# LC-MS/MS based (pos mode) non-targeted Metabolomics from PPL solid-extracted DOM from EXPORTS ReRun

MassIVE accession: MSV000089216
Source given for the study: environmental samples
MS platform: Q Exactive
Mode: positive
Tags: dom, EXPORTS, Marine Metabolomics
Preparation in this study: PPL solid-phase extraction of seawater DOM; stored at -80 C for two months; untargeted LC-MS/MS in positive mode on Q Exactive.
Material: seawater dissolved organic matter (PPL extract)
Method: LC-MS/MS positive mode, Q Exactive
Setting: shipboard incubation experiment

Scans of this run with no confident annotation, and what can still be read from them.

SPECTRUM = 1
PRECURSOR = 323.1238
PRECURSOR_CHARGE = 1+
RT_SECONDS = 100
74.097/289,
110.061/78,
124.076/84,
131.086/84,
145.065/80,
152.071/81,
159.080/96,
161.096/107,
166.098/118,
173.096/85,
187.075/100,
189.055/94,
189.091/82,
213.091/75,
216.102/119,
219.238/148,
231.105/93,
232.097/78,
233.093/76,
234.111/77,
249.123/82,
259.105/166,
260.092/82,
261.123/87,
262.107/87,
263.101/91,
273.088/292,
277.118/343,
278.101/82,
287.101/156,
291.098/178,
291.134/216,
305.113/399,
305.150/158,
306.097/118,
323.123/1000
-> Composition C15H19N2O6+; not identified further.
Peak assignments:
  323.123: precursor
  306.097: C15H16NO6+ (NH3 lost)
  291.098: C14H15N2O5+ (CH4O lost)
  277.118: C14H17N2O4+ (CH2O2 lost)
  273.088: C14H13N2O4+ (CH6O2 lost)
  260.092: C14H14NO4+ (CH5NO2 lost)
  259.105: C11H17NO6+•
  233.093: C12H13N2O3+ (C3H6O3 lost)
  232.097: C13H14NO3+ (C2H5NO3 lost)
  216.102: C13H14NO2+
  213.091: C14H13O2+
  189.091: C12H13O2+
  189.055: C11H9O3+
  173.096: C12H13O+
  161.096: C11H13O+
  159.080: C11H11O+
  152.071: C8H10NO2+
  145.065: C10H9O+
  131.086: C10H11+
  124.076: C7H10NO+
  110.061: C6H8NO+
  74.097: C4H12N+

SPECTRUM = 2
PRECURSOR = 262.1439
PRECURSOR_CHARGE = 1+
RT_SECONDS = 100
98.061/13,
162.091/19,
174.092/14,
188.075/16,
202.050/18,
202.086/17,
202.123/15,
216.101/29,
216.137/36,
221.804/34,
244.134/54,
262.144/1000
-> Composition C15H20NO3+; not identified further.

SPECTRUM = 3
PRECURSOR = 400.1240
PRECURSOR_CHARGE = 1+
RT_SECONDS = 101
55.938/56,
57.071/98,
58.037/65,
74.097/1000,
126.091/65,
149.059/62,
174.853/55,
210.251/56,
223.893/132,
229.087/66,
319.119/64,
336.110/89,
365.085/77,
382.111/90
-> Tentative formulas, best first: C14H24N3NaO7P+ 0.60. If right, neutral C14H24N3O7P, [M+Na]+. If C14H24N3NaO7P+: peaks explained: 336.110 C13H20N3NaO4P+, 126.091 C7H12NO+, 74.097 C4H12N+, 57.071 C4H9+.

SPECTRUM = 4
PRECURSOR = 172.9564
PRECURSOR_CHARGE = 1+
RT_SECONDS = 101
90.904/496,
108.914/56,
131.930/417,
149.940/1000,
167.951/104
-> Reads as inorganic or metal-containing ion.

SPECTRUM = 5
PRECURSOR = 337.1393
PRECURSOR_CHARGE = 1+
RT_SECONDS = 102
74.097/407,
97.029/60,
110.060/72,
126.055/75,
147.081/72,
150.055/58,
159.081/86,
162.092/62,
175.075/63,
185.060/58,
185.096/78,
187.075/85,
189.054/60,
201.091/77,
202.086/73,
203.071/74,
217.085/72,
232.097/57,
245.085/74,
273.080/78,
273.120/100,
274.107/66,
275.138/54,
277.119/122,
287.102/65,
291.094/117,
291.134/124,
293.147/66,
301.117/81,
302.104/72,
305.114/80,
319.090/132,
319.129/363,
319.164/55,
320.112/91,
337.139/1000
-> Ion formula probably C16H21N2O6+. A better scan would help confirm this.
Peak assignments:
  337.139: precursor
  319.129: C16H19N2O5+ (H2O lost)
  305.114: C15H17N2O5+ (CH4O lost)
  302.104: C16H16NO5+ (H2O + NH3 lost)
  291.134: C15H19N2O4+ (CH2O2 lost)
  277.119: C14H17N2O4+ (C2H4O2 lost)
  232.097: C13H14NO3+
  203.071: C12H11O3+
  202.086: C12H12NO2+
  201.091: C13H13O2+
  187.075: C12H11O2+
  185.096: C13H13O+
  185.060: C12H9O2+
  175.075: C11H11O2+
  162.092: C10H12NO+
  159.081: C11H11O+
  150.055: C8H8NO2+
  147.081: C10H11O+
  126.055: C6H8NO2+
  110.060: C6H8NO+
  97.029: C5H5O2+
  74.097: C4H12N+

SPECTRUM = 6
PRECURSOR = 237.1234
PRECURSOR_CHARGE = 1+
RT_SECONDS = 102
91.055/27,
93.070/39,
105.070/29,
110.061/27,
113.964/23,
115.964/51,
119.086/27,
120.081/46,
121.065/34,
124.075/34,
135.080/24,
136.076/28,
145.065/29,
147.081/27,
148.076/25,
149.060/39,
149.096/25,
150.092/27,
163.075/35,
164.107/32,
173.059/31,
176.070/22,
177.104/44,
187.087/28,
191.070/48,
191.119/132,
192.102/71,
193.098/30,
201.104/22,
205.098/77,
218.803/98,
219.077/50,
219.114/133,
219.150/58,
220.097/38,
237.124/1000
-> Ion C12H17N2O3+, likely [M+H]+ of C12H16N2O3; structure open.
Structure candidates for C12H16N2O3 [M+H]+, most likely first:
  Cyclobarbital, CCC1(C2=CCCCC2)C(=O)NC(=O)NC1=O (30%)
  not listed (70%)
Peak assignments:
  237.124: precursor
  220.097: C12H14NO3+ (NH3 lost)
  219.114: C12H15N2O2+ (H2O lost)
  205.098: C11H13N2O2+ (CH4O lost)
  193.098: C10H13N2O2+ (C2H4O lost)
  192.102: C11H14NO2+ (CH3NO lost)
  191.070: C11H11O3+ (CH6N2 lost)
  187.087: C11H11N2O+ (CH6O2 lost)
  177.104: C10H13N2O+ (C2H4O2 lost)
  176.070: C10H10NO2+ (C2H7NO lost)
  164.107: C10H14NO+ (C2H3NO2 lost)
  150.092: C9H12NO+ (C3H5NO2 lost)
  149.096: C10H13O+ (C2H4N2O2 lost)
  149.060: C9H9O2+ (C3H8N2O lost)
  148.076: C9H10NO+ (C3H7NO2 lost)
  147.081: C10H11O+ (C2H6N2O2 lost)
  145.065: C10H9O+ (C2H8N2O2 lost)
  136.076: C8H10NO+
  135.080: C9H11O+
  124.075: C7H10NO+
  121.065: C8H9O+
  120.081: C8H10N+
  119.086: C9H11+
  110.061: C6H8NO+
  105.070: C8H9+
  93.070: C7H9+
  91.055: C7H7+

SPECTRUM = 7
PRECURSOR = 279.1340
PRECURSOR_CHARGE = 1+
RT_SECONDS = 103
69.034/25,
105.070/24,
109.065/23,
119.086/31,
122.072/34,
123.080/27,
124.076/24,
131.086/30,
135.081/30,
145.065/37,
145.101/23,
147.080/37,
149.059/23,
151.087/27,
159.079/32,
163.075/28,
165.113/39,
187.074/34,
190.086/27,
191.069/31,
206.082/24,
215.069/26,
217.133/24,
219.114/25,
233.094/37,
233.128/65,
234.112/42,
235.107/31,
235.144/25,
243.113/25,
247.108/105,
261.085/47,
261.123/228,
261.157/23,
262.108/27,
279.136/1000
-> Ion formula probably C14H19N2O4+.
Peak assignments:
  279.136: precursor
  262.108: C14H16NO4+ (NH3 lost)
  247.108: C13H15N2O3+ (CH4O lost)
  243.113: C14H15N2O2+ (2 H2O lost)
  235.144: C13H19N2O2+ (CO2 lost)
  234.112: C13H16NO3+ (CH3NO lost)
  233.094: C12H13N2O3+ (C2H6O lost)
  206.082: C11H12NO3+ (C3H7NO lost)
  190.086: C11H12NO2+ (C3H7NO2 lost)
  163.075: C10H11O2+
  151.087: C8H11N2O+
  147.080: C10H11O+
  145.101: C11H13+
  145.065: C10H9O+
  135.081: C9H11O+
  131.086: C10H11+
  124.076: C7H10NO+
  123.080: C8H11O+
  119.086: C9H11+
  109.065: C7H9O+
  105.070: C8H9+
  69.034: C4H5O+

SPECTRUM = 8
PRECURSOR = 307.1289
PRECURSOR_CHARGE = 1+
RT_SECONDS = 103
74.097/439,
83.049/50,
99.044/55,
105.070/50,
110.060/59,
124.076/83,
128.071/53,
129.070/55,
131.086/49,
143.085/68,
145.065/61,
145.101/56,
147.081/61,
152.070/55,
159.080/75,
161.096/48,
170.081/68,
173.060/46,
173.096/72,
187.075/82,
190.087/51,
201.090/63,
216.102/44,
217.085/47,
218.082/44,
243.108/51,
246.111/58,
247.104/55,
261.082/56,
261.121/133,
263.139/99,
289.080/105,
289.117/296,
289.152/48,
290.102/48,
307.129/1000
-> Ion formula probably C15H19N2O5+.
Peak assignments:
  307.129: precursor
  290.102: C15H16NO5+ (NH3 lost)
  218.082: C12H12NO3+ (C3H7NO2 lost)
  216.102: C13H14NO2+ (C2H5NO3 lost)
  190.087: C11H12NO2+
  187.075: C12H11O2+
  173.096: C12H13O+
  173.060: C11H9O2+
  170.081: C8H12NO3+
  161.096: C11H13O+
  159.080: C11H11O+
  147.081: C10H11O+
  145.101: C11H13+
  145.065: C10H9O+
  143.085: C11H11+
  131.086: C10H11+
  129.070: C10H9+
  128.071: C6H10NO2+
  124.076: C7H10NO+
  110.060: C6H8NO+
  105.070: C8H9+
  99.044: C5H7O2+
  83.049: C5H7O+
  74.097: C4H12N+

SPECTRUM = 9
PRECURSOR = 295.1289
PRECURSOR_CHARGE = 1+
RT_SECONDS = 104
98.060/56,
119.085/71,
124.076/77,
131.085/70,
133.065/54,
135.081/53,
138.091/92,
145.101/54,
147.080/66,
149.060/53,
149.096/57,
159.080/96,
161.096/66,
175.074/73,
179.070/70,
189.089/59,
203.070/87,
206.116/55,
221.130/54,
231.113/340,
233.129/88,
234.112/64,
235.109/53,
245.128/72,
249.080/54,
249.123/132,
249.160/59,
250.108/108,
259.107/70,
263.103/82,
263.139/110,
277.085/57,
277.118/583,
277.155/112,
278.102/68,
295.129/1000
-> Composition C14H19N2O5+; not identified further.

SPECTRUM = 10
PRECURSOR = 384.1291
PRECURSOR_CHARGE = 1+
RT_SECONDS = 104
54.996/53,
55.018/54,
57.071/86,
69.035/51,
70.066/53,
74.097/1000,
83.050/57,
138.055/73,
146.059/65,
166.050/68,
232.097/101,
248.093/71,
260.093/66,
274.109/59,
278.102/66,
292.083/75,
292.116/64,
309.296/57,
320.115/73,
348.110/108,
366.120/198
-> Ion formula probably C17H22NO9+. A better scan would help confirm this.
Peak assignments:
  366.120: C17H20NO8+ (H2O lost)
  292.083: C14H14NO6+ (C3H8O3 lost)
  248.093: C13H14NO4+
  232.097: C13H14NO3+
  166.050: C8H8NO3+
  138.055: C7H8NO2+
  83.050: C5H7O+
  74.097: C4H12N+
  70.066: C4H8N+
  57.071: C4H9+
  55.018: C3H3O+

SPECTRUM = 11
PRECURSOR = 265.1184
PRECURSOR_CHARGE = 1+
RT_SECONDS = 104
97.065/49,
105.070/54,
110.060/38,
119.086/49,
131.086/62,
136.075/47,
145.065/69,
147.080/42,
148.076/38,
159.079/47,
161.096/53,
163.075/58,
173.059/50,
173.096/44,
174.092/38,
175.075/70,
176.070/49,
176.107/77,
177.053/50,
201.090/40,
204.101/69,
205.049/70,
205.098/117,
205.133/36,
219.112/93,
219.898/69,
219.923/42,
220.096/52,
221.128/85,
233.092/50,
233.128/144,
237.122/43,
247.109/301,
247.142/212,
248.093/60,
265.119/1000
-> Ion formula probably C13H17N2O4+.
Peak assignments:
  265.119: precursor
  248.093: C13H14NO4+ (NH3 lost)
  247.109: C13H15N2O3+ (H2O lost)
  233.092: C12H13N2O3+ (CH4O lost)
  221.128: C12H17N2O2+ (CO2 lost)
  220.096: C12H14NO3+ (CH3NO lost)
  205.098: C11H13N2O2+ (C2H4O2 lost)
  205.049: C11H9O4+ (C2H8N2 lost)
  176.107: C11H14NO+ (C2H3NO3 lost)
  175.075: C11H11O2+ (C2H6N2O2 lost)
  174.092: C11H12NO+ (C2H5NO3 lost)
  173.059: C11H9O2+ (C2H8N2O2 lost)
  163.075: C10H11O2+
  161.096: C11H13O+
  148.076: C9H10NO+
  147.080: C10H11O+
  145.065: C10H9O+
  136.075: C8H10NO+
  131.086: C10H11+
  119.086: C9H11+
  110.060: C6H8NO+
  105.070: C8H9+
  97.065: C6H9O+

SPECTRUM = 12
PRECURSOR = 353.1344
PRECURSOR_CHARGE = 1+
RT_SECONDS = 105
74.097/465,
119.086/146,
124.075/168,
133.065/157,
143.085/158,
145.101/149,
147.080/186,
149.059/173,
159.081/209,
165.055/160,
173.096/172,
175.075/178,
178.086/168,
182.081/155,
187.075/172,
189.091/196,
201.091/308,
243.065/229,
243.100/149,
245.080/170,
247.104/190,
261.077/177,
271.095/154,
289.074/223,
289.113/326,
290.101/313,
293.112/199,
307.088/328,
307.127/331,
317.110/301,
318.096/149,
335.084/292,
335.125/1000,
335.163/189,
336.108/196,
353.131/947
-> Neutral losses: NH3 to 336.108, H2O to 335.125. By mass alone: 159.081 C11H11O+, 147.080 C10H11O+, 119.086 C9H11+, 74.097 C4H12N+.

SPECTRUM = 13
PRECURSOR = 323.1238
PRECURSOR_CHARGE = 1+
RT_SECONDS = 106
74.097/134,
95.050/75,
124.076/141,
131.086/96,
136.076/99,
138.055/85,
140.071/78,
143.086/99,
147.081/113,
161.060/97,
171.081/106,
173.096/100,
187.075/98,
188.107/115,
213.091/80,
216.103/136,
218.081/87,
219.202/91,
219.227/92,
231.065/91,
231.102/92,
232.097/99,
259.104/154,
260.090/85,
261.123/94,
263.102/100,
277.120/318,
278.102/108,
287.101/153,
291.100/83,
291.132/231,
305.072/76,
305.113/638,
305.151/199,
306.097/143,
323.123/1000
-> Neutral losses: NH3 to 306.097, H2O to 305.113, CH2O2 to 277.120. By mass alone: 173.096 C12H13O+, 143.086 C11H11+, 140.071 C7H10NO2+, 138.055 C7H8NO2+, 136.076 C8H10NO+, 131.086 C10H11+, 124.076 C7H10NO+, 74.097 C4H12N+.

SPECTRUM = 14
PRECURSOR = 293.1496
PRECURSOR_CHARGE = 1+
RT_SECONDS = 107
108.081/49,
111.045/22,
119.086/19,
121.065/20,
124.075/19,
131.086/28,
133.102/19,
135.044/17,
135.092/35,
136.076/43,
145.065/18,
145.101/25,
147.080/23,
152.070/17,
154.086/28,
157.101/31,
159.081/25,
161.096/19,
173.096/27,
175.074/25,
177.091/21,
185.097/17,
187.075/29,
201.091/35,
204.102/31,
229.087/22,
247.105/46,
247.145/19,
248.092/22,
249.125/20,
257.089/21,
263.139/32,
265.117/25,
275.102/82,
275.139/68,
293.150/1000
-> Composition C15H21N2O4+; not identified further.
Peak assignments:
  293.150: precursor
  275.139: C15H19N2O3+ (H2O lost)
  263.139: C14H19N2O3+ (CH2O lost)
  248.092: C13H14NO4+ (C2H7N lost)
  247.145: C14H19N2O2+ (CH2O2 lost)
  229.087: C14H13O3+ (CH8N2O lost)
  204.102: C12H14NO2+ (C3H7NO2 lost)
  201.091: C13H13O2+ (C2H8N2O2 lost)
  187.075: C12H11O2+
  185.097: C13H13O+
  177.091: C11H13O2+
  173.096: C12H13O+
  161.096: C11H13O+
  159.081: C11H11O+
  157.101: C12H13+
  154.086: C8H12NO2+
  152.070: C8H10NO2+
  147.080: C10H11O+
  145.101: C11H13+
  145.065: C10H9O+
  136.076: C8H10NO+
  135.092: C8H11N2+
  135.044: C8H7O2+
  133.102: C10H13+
  131.086: C10H11+
  124.075: C7H10NO+
  121.065: C8H9O+
  119.086: C9H11+
  111.045: C6H7O2+
  108.081: C7H10N+

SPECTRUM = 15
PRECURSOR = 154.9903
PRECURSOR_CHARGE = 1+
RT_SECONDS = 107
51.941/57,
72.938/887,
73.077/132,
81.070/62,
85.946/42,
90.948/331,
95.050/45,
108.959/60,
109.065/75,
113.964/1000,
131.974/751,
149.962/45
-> Reads as inorganic or metal-containing ion.
